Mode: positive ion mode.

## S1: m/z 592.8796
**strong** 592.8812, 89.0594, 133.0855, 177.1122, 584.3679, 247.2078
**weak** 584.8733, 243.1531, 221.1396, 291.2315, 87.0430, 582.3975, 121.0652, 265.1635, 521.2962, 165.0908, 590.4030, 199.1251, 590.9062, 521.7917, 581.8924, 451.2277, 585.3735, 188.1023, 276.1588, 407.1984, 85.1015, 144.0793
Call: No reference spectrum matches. Formula: undetermined. Small ions: 121.0652 C8H9O+, 89.0594 C4H9O2+, 87.0430 C4H7O2+, 85.1015 C6H13+. Often a marker: 89.0594 (polyethylene glycol unit); isomers are possible. Observed at 375 s.

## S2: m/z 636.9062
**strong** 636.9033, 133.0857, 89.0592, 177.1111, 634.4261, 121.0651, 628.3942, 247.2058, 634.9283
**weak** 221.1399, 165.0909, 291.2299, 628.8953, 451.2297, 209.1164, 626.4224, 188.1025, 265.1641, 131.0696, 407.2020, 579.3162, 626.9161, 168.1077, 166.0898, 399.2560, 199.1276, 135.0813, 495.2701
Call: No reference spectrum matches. Formula: undetermined. Small ions: 121.0651 C8H9O+, 89.0592 C4H9O2+. Often a marker: 89.0592 (polyethylene glycol unit); isomers are possible. Observed at 375 s.

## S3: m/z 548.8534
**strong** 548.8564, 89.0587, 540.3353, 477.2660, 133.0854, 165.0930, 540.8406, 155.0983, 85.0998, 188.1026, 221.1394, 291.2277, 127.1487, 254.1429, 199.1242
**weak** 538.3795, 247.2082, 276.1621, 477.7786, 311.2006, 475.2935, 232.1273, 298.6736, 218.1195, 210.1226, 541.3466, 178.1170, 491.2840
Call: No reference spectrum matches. Formula: undetermined. Small ions: 127.1487 C9H19+, 89.0587 C4H9O2+. Often a marker: 89.0587 (polyethylene glycol unit); isomers are possible. Observed at 377 s.

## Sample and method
Organism: Homo sapiens
Acquired on: maXis
Study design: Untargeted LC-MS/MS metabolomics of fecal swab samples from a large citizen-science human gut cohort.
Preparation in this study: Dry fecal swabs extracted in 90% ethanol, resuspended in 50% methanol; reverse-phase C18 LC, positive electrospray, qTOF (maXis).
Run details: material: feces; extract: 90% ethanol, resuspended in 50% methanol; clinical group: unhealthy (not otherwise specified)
Data set: AmericanGut3K dataset
MassIVE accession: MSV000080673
